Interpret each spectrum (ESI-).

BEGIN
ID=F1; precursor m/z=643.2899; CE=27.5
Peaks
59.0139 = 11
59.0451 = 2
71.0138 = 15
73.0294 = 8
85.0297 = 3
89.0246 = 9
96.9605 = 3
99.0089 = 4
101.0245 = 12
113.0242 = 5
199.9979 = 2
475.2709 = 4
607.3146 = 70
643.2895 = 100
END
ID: Mass differences fit HCl to 607.3146. Small ions: 113.0242 C5H5O3-, 101.0245 C4H5O3-, 99.0089 C4H3O3-, 89.0246 C3H5O3-, 73.0294 C3H5O2-, 71.0138 C3H3O2-, 59.0139 C2H3O2-. No formula scored well. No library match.

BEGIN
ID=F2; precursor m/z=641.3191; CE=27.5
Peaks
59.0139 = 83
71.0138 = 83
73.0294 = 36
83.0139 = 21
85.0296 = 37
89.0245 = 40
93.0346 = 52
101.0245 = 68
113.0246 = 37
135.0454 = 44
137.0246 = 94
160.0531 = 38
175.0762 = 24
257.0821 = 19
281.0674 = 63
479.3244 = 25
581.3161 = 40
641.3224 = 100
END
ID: Small ions: 113.0246 C5H5O3-, 101.0245 C4H5O3-, 93.0346 C6H5O-, 89.0245 C3H5O3-, 85.0296 C4H5O2-, 83.0139 C4H3O2-, 73.0294 C3H5O2-, 71.0138 C3H3O2-, 59.0139 C2H3O2-. Formula candidates: C32H49O13- (score 0.33, explains 95%). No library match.

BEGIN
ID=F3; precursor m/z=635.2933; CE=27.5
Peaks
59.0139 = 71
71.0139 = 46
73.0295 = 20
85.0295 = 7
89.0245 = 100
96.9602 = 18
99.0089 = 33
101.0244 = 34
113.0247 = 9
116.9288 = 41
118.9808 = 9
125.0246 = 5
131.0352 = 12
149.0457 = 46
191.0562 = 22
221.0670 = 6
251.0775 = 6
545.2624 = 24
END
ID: Small ions: 149.0457 C5H9O5-, 131.0352 C5H7O4-, 113.0247 C5H5O3-, 101.0244 C4H5O3-, 99.0089 C4H3O3-, 89.0245 C3H5O3-, 85.0295 C4H5O2-, 73.0295 C3H5O2-, 71.0139 C3H3O2-, 59.0139 C2H3O2-. Formula candidates: C30H51O10S2- (score 0.50, explains 91%); C29H47O15- (score 0.31, explains 83%); C30H43N4O11- (score 0.15, explains 83%). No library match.

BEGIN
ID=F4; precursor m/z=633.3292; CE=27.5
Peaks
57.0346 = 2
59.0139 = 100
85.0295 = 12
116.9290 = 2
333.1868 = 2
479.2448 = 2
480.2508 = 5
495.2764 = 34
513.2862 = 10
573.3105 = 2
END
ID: Small ions: 85.0295 C4H5O2-, 59.0139 C2H3O2-. Formula candidates: C35H45N4O7- (score 0.29, explains 96%). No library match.

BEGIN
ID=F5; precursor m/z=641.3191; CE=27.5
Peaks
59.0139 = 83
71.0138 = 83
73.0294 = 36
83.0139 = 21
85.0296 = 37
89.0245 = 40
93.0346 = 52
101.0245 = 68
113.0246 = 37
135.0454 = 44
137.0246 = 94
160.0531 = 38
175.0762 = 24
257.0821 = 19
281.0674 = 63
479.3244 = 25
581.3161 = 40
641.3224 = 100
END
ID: Small ions: 113.0246 C5H5O3-, 101.0245 C4H5O3-, 93.0346 C6H5O-, 89.0245 C3H5O3-, 85.0296 C4H5O2-, 83.0139 C4H3O2-, 73.0294 C3H5O2-, 71.0138 C3H3O2-, 59.0139 C2H3O2-. Formula candidates: C32H49O13- (score 0.33, explains 95%). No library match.

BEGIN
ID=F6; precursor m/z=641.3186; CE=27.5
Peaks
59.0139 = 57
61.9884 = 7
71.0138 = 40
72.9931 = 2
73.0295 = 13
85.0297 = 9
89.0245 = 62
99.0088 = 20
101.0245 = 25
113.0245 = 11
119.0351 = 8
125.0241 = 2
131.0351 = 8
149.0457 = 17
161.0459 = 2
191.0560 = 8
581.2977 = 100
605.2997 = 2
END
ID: Tentative composition C32H49O13-. (p = 0.78).
Annotated peaks: 59.0139 C2H3O2-; 71.0138 C3H3O2-; 73.0295 C3H5O2-; 85.0297 C4H5O2-; 89.0245 C3H5O3-; 99.0088 C4H3O3-; 101.0245 C4H5O3-; 113.0245 C5H5O3-; 119.0351 C4H7O4-; 131.0351 C5H7O4-; 149.0457 C5H9O5-; 191.0560 C7H11O6-; 581.2977 C30H45O11- loss of C2H4O2

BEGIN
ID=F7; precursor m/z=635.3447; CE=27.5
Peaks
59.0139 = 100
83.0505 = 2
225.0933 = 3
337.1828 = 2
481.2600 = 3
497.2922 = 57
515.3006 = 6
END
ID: Small ions: 59.0139 C2H3O2-. Formula candidates: C35H47N4O7- (score 0.15, explains 93%). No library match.

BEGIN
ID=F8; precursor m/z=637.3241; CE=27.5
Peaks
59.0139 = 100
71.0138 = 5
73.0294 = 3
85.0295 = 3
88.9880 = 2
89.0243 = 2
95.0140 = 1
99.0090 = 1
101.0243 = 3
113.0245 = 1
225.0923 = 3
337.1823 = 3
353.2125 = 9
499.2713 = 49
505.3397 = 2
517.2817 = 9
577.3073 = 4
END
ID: Small ions: 59.0139 C2H3O2-. Formula candidates: C33H49O12- (score 0.37, explains 93%); C34H45N4O8- (score 0.13, explains 93%). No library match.

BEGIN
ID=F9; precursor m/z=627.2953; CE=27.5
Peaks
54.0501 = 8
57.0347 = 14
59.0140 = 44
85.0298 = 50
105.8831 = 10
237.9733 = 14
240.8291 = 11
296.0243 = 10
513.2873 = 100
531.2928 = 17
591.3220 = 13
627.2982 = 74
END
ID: Small ions: 85.0298 C4H5O2-, 59.0140 C2H3O2-, 57.0347 C3H5O-. Formula candidates: C30H47N2O10S- (score 0.24, explains 75%). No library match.

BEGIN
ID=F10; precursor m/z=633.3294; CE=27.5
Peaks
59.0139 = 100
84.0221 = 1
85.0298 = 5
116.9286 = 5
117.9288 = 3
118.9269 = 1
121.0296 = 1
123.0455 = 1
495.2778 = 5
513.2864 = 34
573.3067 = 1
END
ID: Small ions: 59.0139 C2H3O2-. Formula candidates: C34H49O11- (score 0.30, explains 76%); C35H45N4O7- (score 0.24, explains 84%). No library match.

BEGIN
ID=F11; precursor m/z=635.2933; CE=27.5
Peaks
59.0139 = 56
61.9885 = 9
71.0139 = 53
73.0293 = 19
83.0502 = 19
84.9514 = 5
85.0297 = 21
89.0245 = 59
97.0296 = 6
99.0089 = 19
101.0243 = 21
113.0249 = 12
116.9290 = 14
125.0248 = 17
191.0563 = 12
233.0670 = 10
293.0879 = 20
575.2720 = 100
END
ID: Mass differences fit C2H4O2 to 575.2720. Small ions: 125.0248 C6H5O3-, 113.0249 C5H5O3-, 101.0243 C4H5O3-, 99.0089 C4H3O3-, 97.0296 C5H5O2-, 89.0245 C3H5O3-, 85.0297 C4H5O2-, 83.0502 C5H7O-, 73.0293 C3H5O2-, 71.0139 C3H3O2-, 59.0139 C2H3O2-. Formula candidates: C29H47O15- (score 0.34, explains 90%). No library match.

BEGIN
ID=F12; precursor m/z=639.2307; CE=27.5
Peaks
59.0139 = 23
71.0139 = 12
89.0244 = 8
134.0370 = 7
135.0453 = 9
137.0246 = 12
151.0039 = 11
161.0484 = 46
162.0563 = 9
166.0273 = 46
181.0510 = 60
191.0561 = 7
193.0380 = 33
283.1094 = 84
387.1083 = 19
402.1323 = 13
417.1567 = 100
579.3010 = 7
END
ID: Small ions: 89.0244 C3H5O3-, 71.0139 C3H3O2-, 59.0139 C2H3O2-. No formula scored well. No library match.

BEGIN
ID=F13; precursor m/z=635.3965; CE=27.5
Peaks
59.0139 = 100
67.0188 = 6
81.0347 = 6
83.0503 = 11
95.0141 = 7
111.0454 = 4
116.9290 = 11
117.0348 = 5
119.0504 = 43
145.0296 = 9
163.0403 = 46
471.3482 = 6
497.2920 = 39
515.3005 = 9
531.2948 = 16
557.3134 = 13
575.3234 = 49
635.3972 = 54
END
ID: Small ions: 95.0141 C5H3O2-, 83.0503 C5H7O-, 81.0347 C5H5O-, 67.0188 C4H3O-, 59.0139 C2H3O2-. No formula scored well. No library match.

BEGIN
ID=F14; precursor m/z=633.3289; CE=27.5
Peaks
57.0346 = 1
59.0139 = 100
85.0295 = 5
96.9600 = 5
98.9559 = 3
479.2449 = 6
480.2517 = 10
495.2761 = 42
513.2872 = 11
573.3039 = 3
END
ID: Small ions: 85.0295 C4H5O2-, 59.0139 C2H3O2-. No formula scored well. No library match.

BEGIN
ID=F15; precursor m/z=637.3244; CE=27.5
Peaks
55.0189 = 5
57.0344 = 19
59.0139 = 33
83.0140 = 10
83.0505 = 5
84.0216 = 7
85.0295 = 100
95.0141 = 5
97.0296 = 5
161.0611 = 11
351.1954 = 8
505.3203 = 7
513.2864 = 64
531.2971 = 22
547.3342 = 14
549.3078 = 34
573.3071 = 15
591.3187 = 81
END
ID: Tentative composition C33H49O12-. (p = 0.83).
Annotated peaks: 55.0189 C3H3O-; 57.0344 C3H5O-; 59.0139 C2H3O2-; 83.0140 C4H3O2-; 83.0505 C5H7O-; 85.0295 C4H5O2-; 95.0141 C5H3O2-; 97.0296 C5H5O2-; 161.0611 C10H9O2-; 513.2864 C30H41O7-; 531.2971 C30H43O8-; 549.3078 C30H45O9- loss of C3H4O3; 573.3071 C32H45O9- loss of CH2O2 + H2O; 591.3187 C32H47O10- loss of CH2O2

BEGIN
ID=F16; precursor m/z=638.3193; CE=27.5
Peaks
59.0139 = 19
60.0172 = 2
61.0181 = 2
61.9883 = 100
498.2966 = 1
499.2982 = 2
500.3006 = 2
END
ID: Small ions: 59.0139 C2H3O2-. No formula scored well. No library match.

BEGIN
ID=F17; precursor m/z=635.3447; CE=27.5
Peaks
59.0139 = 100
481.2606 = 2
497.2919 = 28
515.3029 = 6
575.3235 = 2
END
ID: Small ions: 59.0139 C2H3O2-. Formula candidates: C35H47N4O7- (score 0.31, explains 100%); C34H51O11- (score 0.20, explains 93%). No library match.

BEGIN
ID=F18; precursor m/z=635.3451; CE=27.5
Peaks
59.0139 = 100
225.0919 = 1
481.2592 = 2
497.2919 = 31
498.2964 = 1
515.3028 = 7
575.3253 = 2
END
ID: Small ions: 59.0139 C2H3O2-. Formula candidates: C35H47N4O7- (score 0.32, explains 100%). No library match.

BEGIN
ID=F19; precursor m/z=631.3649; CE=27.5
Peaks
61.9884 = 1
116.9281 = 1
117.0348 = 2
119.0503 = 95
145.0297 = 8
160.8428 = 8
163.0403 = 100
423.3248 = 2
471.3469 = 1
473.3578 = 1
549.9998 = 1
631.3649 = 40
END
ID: Formula candidates: C40H47N4O3- (score 0.12, explains 81%). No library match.

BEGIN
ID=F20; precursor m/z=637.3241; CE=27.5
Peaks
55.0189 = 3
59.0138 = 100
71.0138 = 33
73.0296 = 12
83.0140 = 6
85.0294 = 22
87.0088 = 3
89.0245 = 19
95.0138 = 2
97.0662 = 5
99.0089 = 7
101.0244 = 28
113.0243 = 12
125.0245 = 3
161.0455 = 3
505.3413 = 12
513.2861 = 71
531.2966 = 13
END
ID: Small ions: 113.0243 C5H5O3-, 101.0244 C4H5O3-, 99.0089 C4H3O3-, 97.0662 C6H9O-, 89.0245 C3H5O3-, 85.0294 C4H5O2-, 83.0140 C4H3O2-, 73.0296 C3H5O2-, 71.0138 C3H3O2-, 59.0138 C2H3O2-. Formula candidates: C33H49O12- (score 0.28, explains 95%). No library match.

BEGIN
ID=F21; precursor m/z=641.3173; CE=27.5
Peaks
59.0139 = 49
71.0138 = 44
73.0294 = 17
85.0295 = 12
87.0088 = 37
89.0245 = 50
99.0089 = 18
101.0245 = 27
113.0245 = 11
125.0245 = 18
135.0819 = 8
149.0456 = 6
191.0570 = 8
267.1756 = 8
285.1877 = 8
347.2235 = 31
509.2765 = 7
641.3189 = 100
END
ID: Tentative composition C32H49O13-. (p = 0.78).
Annotated peaks: 59.0139 C2H3O2-; 71.0138 C3H3O2-; 73.0294 C3H5O2-; 85.0295 C4H5O2-; 87.0088 C3H3O3-; 89.0245 C3H5O3-; 99.0089 C4H3O3-; 101.0245 C4H5O3-; 113.0245 C5H5O3-; 125.0245 C6H5O3-; 135.0819 C9H11O-; 149.0456 C5H9O5-; 191.0570 C7H11O6-; 267.1756 C19H23O-; 347.2235 C21H31O4-; 509.2765 C27H41O9-; 641.3189 C32H49O13- precursor

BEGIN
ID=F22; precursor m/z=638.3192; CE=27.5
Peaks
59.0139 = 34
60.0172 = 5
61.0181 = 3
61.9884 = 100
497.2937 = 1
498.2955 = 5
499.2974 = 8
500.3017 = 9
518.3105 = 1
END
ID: Small ions: 59.0139 C2H3O2-. No formula scored well. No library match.

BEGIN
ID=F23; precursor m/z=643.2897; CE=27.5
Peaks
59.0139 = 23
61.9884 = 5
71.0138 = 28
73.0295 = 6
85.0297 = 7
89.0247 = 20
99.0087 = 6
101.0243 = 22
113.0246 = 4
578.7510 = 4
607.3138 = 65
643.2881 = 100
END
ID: Mass differences fit HCl to 607.3138. Small ions: 113.0246 C5H5O3-, 101.0243 C4H5O3-, 99.0087 C4H3O3-, 89.0247 C3H5O3-, 85.0297 C4H5O2-, 73.0295 C3H5O2-, 71.0138 C3H3O2-, 59.0139 C2H3O2-. No formula scored well. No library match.

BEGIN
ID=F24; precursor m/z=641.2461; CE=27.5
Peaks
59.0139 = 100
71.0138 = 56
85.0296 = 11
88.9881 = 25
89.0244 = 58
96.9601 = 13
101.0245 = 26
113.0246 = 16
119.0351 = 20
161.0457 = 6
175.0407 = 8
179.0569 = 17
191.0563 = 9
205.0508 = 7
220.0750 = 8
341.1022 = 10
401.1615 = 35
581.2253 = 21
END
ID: Tentative composition C30H41O15-. (p = 0.57).
Annotated peaks: 59.0139 C2H3O2-; 71.0138 C3H3O2-; 85.0296 C4H5O2-; 88.9881 C2HO4-; 89.0244 C3H5O3-; 101.0245 C4H5O3-; 113.0246 C5H5O3-; 119.0351 C4H7O4-; 161.0457 C6H9O5-; 175.0407 C10H7O3-; 179.0569 C6H11O6-; 191.0563 C7H11O6-; 205.0508 C11H9O4-; 341.1022 C19H17O6-; 401.1615 C22H25O7-; 581.2253 C28H37O13- loss of C2H4O2

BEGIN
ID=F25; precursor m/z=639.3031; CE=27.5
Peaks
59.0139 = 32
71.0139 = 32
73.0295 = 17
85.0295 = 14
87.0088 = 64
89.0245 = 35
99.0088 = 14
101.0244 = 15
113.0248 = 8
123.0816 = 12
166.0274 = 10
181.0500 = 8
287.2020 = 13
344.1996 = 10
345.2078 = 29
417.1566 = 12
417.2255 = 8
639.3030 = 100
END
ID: Tentative composition C32H47O13-. (p = 0.57).
Annotated peaks: 59.0139 C2H3O2-; 71.0139 C3H3O2-; 73.0295 C3H5O2-; 85.0295 C4H5O2-; 87.0088 C3H3O3-; 89.0245 C3H5O3-; 99.0088 C4H3O3-; 101.0244 C4H5O3-; 113.0248 C5H5O3-; 123.0816 C8H11O-; 166.0274 C8H6O4-•; 181.0500 C9H9O4-; 287.2020 C19H27O2-; 344.1996 C21H28O4-•; 345.2078 C21H29O4-; 417.1566 C22H25O8-; 639.3030 C32H47O13- precursor

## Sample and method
Organism listed for the study: Crataegus pinnatifida
Acquired on: Q Exactive
Title: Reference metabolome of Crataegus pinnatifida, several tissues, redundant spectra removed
